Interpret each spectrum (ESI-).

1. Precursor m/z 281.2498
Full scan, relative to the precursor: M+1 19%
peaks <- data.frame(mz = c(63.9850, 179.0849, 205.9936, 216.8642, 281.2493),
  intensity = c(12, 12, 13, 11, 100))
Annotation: Ion formula probably C18H33O2-. RT 151 s. Energy setting: 24.

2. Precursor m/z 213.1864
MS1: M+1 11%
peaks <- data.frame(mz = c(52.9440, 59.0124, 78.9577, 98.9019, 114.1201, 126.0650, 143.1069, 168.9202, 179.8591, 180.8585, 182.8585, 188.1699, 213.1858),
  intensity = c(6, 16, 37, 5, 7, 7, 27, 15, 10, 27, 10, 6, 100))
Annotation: Ion formula probably C13H25O2-. A better scan would help confirm this. RT 160 s. Energy setting: 24.

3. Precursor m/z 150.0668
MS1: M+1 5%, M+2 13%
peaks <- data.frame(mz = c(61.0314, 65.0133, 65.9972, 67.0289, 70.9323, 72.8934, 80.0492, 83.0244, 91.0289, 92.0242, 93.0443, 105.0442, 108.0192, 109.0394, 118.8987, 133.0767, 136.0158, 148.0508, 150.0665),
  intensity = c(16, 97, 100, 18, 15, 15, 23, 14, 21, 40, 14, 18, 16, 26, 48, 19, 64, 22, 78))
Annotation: Neutral losses: C3H6 to 108.0192, CH3NO to 105.0442. RT 140 s. Energy setting: 24.

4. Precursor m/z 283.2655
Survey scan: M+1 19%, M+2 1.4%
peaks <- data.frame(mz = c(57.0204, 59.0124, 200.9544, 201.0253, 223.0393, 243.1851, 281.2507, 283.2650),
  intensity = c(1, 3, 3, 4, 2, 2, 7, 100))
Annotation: Ion formula C18H35O2-; adduct and structure open. A better scan would help confirm this. RT 141 s. Energy setting: 24.

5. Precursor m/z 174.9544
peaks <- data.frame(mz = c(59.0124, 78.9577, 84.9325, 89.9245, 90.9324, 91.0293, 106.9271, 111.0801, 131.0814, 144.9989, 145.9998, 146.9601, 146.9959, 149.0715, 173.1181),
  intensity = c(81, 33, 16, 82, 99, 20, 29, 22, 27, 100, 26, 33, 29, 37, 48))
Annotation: Likely inorganic or metal-containing ion. The spectrum may be mixed. RT 142 s. Energy setting: 24.

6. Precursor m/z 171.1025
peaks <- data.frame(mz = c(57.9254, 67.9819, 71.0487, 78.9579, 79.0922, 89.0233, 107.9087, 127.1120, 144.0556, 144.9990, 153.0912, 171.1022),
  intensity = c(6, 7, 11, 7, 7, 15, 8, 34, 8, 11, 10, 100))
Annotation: Neutral losses: H2O to 153.0912, CO2 to 127.1120. The spectrum may be mixed. RT 161 s. Energy setting: 24.

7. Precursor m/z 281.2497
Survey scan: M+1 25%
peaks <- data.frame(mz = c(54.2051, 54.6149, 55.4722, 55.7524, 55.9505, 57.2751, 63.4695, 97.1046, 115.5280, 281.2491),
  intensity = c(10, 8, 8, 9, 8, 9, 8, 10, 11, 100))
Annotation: Ion formula probably C18H33O2-. A better scan would help confirm this. RT 140 s. Energy setting: 24.

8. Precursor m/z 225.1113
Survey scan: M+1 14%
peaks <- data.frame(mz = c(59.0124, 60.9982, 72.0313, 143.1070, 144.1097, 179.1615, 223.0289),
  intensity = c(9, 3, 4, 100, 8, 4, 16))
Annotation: Not annotated. RT 159 s. Energy setting: 24.

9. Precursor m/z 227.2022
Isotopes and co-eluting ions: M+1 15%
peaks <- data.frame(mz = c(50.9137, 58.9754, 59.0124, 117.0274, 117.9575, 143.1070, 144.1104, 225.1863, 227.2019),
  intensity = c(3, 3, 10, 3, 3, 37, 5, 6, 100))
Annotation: Ion formula probably C14H27O2-. RT 159 s. Energy setting: 24.

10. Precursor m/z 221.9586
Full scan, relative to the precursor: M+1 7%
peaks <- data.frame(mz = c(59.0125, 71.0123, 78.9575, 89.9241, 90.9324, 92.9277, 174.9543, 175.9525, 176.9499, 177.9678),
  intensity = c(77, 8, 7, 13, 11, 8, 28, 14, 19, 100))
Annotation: Likely inorganic or metal-containing ion. RT 161 s. Energy setting: 24.

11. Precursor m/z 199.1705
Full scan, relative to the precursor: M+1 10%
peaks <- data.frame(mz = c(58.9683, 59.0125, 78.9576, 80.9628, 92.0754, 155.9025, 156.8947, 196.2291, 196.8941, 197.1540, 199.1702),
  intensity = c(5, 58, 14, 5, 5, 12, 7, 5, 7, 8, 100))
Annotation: Ion formula C12H23O2-; adduct and structure open. A better scan would help confirm this. RT 159 s. Energy setting: 24.

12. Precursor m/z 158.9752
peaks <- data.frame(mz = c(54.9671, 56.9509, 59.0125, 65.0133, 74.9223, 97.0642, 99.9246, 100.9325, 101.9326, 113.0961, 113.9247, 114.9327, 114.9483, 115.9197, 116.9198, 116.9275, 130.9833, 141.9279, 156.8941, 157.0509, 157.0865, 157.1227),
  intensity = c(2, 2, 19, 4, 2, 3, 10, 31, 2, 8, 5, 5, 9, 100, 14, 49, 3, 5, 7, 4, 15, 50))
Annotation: Likely inorganic or metal-containing ion. The spectrum may be mixed. RT 153 s. Energy setting: 24.

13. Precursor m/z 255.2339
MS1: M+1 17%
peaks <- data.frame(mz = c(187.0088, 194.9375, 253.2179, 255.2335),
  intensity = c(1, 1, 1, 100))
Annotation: Ion formula probably C16H31O2-. RT 148 s. Energy setting: 24.

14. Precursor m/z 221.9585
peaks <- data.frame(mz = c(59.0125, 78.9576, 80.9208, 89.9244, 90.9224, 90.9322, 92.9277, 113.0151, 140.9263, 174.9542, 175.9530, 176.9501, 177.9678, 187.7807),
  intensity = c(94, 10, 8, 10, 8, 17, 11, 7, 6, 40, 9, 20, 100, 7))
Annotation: Likely inorganic or metal-containing ion. RT 140 s. Energy setting: 24.

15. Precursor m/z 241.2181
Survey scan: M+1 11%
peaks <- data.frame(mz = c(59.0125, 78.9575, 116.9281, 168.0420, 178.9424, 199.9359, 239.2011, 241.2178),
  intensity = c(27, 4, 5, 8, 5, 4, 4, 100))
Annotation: Ion formula probably C15H29O2-. RT 145 s. Energy setting: 24.

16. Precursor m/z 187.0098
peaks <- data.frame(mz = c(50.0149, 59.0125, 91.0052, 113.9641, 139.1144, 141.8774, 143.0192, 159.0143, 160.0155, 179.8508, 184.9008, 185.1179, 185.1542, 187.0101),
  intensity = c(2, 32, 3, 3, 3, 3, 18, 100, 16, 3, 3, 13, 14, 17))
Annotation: Neutral losses: CO to 159.0143, CO2 to 143.0192. RT 139 s. Energy setting: 24.

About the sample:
Sample origin: Homo sapiens
Mass spectrometer: Thermo Q Exactive Orbitrap
Study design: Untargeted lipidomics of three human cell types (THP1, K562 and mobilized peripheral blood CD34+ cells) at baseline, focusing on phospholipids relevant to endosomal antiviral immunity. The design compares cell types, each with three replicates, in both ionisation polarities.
Sample: material: cultured cells; genotype: IFITM3 overexpression; strain: THP1; chromatography: Reversed phase; ACQUITY UPLC HSS T3 (150 x 2.1mm,1.8um); group: THP1 Oe-IFITM3
Study: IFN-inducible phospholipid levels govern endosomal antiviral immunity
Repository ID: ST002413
